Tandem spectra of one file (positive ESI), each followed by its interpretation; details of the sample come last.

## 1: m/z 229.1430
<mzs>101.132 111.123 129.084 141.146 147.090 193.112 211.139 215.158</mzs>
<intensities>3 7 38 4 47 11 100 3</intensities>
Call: Ion formula probably C12H21O4+. This scan alone may not settle the call. Some main peaks are unassigned, so the spectrum may be mixed. RT 7.5 min.

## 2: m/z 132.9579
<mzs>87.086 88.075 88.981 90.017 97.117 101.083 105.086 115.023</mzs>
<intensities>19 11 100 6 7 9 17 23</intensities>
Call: Reads as inorganic or metal-containing ion. This scan alone may not settle the call. RT 6.8 min.

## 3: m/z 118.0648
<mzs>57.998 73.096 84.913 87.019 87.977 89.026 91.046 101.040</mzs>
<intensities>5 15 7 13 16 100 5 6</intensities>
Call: Ion formula probably C8H8N+. This scan alone may not settle the call. RT 8.8 min.

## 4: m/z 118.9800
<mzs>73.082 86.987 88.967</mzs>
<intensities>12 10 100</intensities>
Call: Reads as inorganic or metal-containing ion. This scan alone may not settle the call. RT 9.7 min.

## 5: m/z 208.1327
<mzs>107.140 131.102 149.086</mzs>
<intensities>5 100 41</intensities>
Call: Ion formula probably C12H18NO2+. This scan alone may not settle the call. Some main peaks are unassigned, so the spectrum may be mixed. RT 8.5 min.

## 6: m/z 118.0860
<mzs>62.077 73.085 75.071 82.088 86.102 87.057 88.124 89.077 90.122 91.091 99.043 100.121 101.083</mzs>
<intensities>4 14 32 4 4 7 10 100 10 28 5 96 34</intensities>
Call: Ion formula probably C5H12NO2+. This scan alone may not settle the call. Some main peaks are unassigned, so the spectrum may be mixed. RT 7.4 min.

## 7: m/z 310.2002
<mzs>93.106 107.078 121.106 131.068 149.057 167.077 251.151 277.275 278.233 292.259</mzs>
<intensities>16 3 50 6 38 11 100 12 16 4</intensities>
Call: Ion formula probably C15H29NNaO4+. This ion alone may not settle the call. RT 10.4 min.

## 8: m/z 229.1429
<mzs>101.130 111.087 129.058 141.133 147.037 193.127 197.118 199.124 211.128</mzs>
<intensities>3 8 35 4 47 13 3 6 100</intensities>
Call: Ion formula probably C12H21O4+. This scan alone may not settle the call. RT 8.4 min.

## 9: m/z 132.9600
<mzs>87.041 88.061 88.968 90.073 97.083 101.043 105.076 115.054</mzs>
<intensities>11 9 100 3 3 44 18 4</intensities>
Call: Reads as inorganic or metal-containing ion. This scan alone may not settle the call. RT 9.5 min.

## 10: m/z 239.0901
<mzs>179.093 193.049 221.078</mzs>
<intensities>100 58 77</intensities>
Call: Precursor loses C2H6O to 193.049. Ion formula probably C12H15O5+. This scan alone may not settle the call. RT 10.2 min.

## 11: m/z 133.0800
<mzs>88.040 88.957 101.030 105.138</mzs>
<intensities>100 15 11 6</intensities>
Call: Ion formula probably C5H13N2S+. This scan alone may not settle the call. Some main peaks are unassigned, so the spectrum may be mixed. RT 9.7 min.

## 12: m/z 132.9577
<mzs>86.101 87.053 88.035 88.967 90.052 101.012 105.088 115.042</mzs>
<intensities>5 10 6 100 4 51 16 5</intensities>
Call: Reads as inorganic or metal-containing ion. This scan alone may not settle the call. RT 9.5 min.

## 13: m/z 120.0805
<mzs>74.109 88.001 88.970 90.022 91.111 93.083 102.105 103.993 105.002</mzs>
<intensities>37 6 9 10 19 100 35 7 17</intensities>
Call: The ion is C8H10N+. This scan alone may not settle the call. Some main peaks are unassigned, so the spectrum may be mixed. RT 7.8 min.

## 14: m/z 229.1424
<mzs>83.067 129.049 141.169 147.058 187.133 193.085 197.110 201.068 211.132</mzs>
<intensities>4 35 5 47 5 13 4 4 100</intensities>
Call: Precursor loses H2O to 211.132. Ion formula probably C12H21O4+. This scan alone may not settle the call. RT 9.4 min.

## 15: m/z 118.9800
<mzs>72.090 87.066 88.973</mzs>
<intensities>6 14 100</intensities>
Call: Reads as inorganic or metal-containing ion. This scan alone may not settle the call. RT 10.1 min.

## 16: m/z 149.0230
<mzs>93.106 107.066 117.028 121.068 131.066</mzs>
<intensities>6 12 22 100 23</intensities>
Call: Ion formula probably C8H5O3+. This scan alone may not settle the call. Some main peaks are unassigned, so the spectrum may be mixed. RT 7.8 min.

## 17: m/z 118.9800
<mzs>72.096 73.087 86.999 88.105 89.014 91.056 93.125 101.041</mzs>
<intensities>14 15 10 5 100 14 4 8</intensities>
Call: Reads as inorganic or metal-containing ion. This scan alone may not settle the call. RT 8.3 min.

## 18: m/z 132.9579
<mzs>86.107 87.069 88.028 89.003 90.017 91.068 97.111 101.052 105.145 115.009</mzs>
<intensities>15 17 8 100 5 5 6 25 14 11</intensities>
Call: Reads as inorganic or metal-containing ion. This scan alone may not settle the call. RT 7.6 min.

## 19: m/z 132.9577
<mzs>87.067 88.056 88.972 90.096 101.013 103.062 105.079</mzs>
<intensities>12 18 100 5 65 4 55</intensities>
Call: Reads as inorganic or metal-containing ion. This scan alone may not settle the call. RT 10.1 min.

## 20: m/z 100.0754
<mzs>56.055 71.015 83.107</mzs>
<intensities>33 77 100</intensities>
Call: Ion formula probably C5H10NO+. Some main peaks are unassigned, so the spectrum may be mixed. RT 8.7 min.

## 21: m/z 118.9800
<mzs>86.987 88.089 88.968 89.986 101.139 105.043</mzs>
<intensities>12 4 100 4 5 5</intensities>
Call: Reads as inorganic or metal-containing ion. This scan alone may not settle the call. RT 9.2 min.

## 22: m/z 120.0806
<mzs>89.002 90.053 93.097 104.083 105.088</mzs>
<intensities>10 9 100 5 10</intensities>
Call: Ion formula probably C8H10N+. This scan alone may not settle the call. Some main peaks are unassigned, so the spectrum may be mixed. RT 8.2 min.

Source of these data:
Organism or sample type: Homo sapiens
MS platform: LTQ Orbitrap Velos (Thermo Scientific)
Material: maternal plasma
Dataset: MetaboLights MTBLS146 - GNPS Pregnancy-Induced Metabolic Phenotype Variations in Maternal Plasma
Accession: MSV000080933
